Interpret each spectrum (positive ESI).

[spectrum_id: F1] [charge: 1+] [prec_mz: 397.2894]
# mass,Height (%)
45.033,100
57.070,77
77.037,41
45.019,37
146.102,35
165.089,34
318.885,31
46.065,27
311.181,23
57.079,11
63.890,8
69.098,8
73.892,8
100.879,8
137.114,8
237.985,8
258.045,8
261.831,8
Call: Low-mass fragments fit 57.070 C4H9+, 46.065 C2H8N+, 45.033 C2H5O+. No formula scored well. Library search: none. Retention 22 s. Collision energy 20.

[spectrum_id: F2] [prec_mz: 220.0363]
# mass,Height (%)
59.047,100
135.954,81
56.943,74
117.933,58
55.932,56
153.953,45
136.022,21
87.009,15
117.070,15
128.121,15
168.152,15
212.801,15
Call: Reads as inorganic or metal-containing ion. This scan alone may not settle the call. Retention 22 s. Collision energy 20.

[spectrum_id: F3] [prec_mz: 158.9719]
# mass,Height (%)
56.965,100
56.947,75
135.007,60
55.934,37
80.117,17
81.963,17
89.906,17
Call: Reads as inorganic or metal-containing ion. Retention 22 s. Collision energy 20.

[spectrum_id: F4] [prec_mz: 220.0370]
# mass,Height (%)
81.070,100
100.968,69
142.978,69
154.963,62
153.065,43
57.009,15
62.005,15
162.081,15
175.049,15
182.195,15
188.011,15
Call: Reads as inorganic or metal-containing ion. This scan alone may not settle the call. Retention 23 s. Collision energy 20.

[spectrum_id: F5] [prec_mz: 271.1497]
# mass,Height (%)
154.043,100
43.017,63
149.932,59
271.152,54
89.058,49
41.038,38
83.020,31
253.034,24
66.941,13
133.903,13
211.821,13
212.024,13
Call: Low-mass fragments fit 89.058 C4H9O2+, 43.017 C2H3O+, 41.038 C3H5+. No formula scored well. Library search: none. Retention 23 s. Collision energy 20.

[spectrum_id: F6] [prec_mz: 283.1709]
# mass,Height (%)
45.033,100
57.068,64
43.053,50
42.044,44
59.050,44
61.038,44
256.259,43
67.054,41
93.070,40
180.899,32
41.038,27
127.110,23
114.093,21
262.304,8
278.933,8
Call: Ion C12H27O7+, likely [M+H]+ of C12H26O7; structure open. This scan alone may not settle the call. Retention 24 s. Collision energy 20.
Annotated peaks: m/z 41.038 C3H5+; m/z 43.053 C3H7+; m/z 45.033 C2H5O+; m/z 57.068 C4H9+; m/z 59.050 C3H7O+; m/z 67.054 C5H7+; m/z 93.070 C7H9+ (C5H18O7 lost); m/z 127.110 C8H15O+ (C4H12O6 lost)
Candidates for C12H26O7 [M+H]+, with the chance of each: Hexaethylene glycol, OCCOCCOCCOCCOCCOCCO: 0.18; OCCOCC(CCO)(COCCO)COCCO: 0.08; none of these: 0.74

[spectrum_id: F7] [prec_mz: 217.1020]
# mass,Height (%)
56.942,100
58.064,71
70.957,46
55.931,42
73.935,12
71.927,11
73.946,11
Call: Reads as inorganic or metal-containing ion. Retention 24 s. Collision energy 20.

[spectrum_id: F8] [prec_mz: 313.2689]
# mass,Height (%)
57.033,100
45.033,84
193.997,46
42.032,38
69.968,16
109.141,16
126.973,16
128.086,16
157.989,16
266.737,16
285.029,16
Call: Low-mass fragments fit 57.033 C3H5O+, 45.033 C2H5O+, 42.032 C2H4N+. No formula scored well. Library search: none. Retention 24 s. Collision energy 20.

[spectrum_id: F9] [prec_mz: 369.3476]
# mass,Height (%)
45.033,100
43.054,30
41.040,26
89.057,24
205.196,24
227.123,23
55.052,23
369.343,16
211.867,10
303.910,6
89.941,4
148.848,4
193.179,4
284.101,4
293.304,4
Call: Low-mass fragments fit 45.033 C2H5O+, 43.054 C3H7+, 41.040 C3H5+. No formula scored well. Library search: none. The spectrum may be mixed. Retention 24 s. Collision energy 20.

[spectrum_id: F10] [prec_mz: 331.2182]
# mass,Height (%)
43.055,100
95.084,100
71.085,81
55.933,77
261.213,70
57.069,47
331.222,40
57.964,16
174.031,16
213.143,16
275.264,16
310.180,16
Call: Low-mass fragments fit 71.085 C5H11+, 57.069 C4H9+, 43.055 C3H7+. Tentative formulas, best first: C16H31N2O5+ (score 0.13, explains 66%). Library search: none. Retention 24 s. Collision energy 20.

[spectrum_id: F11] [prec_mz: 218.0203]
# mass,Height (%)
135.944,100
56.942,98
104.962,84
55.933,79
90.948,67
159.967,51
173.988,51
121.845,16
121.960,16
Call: Reads as inorganic or metal-containing ion. Retention 24 s. Collision energy 20.

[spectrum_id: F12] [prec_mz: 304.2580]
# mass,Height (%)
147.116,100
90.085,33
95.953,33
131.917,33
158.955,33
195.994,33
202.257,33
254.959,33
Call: Ion formula C18H35NNaO+; adduct and structure open. This ion alone may not settle the call. Some main peaks are unassigned, so the spectrum may be mixed. Retention 24 s. Collision energy 20.

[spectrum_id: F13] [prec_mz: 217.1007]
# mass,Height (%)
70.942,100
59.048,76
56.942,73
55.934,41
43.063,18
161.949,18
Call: Reads as inorganic or metal-containing ion. This scan alone may not settle the call. Retention 25 s. Collision energy 20.

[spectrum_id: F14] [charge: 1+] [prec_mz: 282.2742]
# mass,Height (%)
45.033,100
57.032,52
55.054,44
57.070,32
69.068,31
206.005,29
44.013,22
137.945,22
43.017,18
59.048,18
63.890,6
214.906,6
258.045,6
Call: Ion formula C18H36NO+; adduct and structure open. This scan alone may not settle the call. Retention 25 s. Collision energy 20.
Annotated peaks: m/z 43.017 C2H3O+; m/z 44.013 CH2NO+; m/z 45.033 C2H5O+; m/z 55.054 C4H7+; m/z 57.032 C3H5O+; m/z 57.070 C4H9+; m/z 59.048 C3H7O+

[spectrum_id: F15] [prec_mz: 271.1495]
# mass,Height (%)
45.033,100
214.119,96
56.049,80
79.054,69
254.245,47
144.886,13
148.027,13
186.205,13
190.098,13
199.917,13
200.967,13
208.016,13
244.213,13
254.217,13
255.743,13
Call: Low-mass fragments fit 56.049 C3H6N+, 45.033 C2H5O+. No formula scored well. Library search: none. Retention 25 s. Collision energy 20.

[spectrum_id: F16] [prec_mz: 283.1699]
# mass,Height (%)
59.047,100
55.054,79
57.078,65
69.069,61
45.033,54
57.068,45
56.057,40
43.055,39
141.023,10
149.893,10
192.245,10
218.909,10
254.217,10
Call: Ion C12H27O7+, likely [M+H]+ of C12H26O7; structure open. This scan alone may not settle the call. Retention 25 s. Collision energy 20.
Annotated peaks: m/z 43.055 C3H7+; m/z 45.033 C2H5O+; m/z 55.054 C4H7+; m/z 57.068 C4H9+; m/z 59.047 C3H7O+; m/z 69.069 C5H9+
Candidates for C12H26O7 [M+H]+, with the chance of each: Hexaethylene glycol, OCCOCCOCCOCCOCCOCCO: 0.18; OCCOCC(CCO)(COCCO)COCCO: 0.08; none of these: 0.74

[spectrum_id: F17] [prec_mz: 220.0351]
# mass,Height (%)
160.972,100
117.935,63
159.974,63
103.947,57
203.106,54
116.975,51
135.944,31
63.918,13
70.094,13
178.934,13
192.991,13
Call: Reads as inorganic or metal-containing ion. Retention 26 s. Collision energy 20.

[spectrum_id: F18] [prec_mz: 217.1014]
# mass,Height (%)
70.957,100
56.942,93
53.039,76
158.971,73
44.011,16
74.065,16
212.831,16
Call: Reads as inorganic or metal-containing ion. This scan alone may not settle the call. Retention 26 s. Collision energy 20.

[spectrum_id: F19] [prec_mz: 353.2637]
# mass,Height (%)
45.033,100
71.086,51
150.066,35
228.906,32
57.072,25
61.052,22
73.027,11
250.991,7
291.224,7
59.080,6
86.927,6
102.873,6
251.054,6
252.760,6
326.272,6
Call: Low-mass fragments fit 73.027 C3H5O2+, 71.086 C5H11+, 45.033 C2H5O+. Tentative formulas, best first: C21H37O4+ (score 0.15, explains 43%). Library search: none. Retention 26 s. Collision energy 20.

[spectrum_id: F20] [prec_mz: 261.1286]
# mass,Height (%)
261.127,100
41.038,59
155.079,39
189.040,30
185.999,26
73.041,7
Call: Ion formula probably C10H22NaO6+. This ion alone may not settle the call. Retention 26 s. Collision energy 20.

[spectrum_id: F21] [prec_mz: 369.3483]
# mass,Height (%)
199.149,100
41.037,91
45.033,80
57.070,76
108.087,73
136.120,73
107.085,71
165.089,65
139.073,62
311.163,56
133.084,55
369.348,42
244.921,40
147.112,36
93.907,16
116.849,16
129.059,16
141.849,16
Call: Low-mass fragments fit 57.070 C4H9+, 45.033 C2H5O+, 41.037 C3H5+. Tentative formulas, best first: C22H45N2O2+ (score 0.11, explains 53%). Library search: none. Retention 26 s. Collision energy 20.

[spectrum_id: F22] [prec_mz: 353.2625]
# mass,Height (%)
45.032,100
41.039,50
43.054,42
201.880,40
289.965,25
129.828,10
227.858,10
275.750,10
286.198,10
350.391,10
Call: Low-mass fragments fit 45.032 C2H5O+, 43.054 C3H7+, 41.039 C3H5+. Tentative formulas, best first: C21H37O4+ (score 0.09, explains 46%). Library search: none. Retention 26 s. Collision energy 20.

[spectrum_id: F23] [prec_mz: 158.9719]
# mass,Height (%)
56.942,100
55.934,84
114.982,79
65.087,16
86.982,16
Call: Reads as inorganic or metal-containing ion. Retention 27 s. Collision energy 20.

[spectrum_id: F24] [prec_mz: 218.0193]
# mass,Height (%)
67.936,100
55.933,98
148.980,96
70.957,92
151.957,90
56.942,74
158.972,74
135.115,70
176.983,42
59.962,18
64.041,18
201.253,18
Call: Reads as inorganic or metal-containing ion. Retention 27 s. Collision energy 20.

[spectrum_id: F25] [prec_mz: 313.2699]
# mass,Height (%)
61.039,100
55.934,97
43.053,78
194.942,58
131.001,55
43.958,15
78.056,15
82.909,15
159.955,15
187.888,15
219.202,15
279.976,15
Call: Low-mass fragments fit 78.056 C2H8NO2+, 43.053 C3H7+. No formula scored well. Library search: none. Retention 27 s. Collision energy 20.

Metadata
Source: Homo sapiens
Mass spectrometer: Bruker TIMS tof MS
Study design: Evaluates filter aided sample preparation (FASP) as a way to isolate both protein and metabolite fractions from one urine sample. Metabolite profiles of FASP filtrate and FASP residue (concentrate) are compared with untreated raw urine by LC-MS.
Extract: FASP filtrate
Material: urine
Sample metadata: chromatography: Reversed phase; Bruker Intensity Solo 1.8 C18-2 (2.1 × 100 mm 1.8 μm 90 Å); factor: Metabolite peak Area; sample source: Urine
Title: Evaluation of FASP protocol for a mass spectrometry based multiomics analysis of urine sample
